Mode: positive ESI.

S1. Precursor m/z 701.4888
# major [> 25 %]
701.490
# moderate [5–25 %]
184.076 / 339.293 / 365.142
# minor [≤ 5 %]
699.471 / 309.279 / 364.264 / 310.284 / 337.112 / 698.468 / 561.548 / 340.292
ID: Ranked ion formulas (unconfirmed): C37H70N2O8P+ (score 0.11, explains 94%). Retention time: 511 s.

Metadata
Organism or sample type: Homo sapiens
Instrument: maXis
Preparation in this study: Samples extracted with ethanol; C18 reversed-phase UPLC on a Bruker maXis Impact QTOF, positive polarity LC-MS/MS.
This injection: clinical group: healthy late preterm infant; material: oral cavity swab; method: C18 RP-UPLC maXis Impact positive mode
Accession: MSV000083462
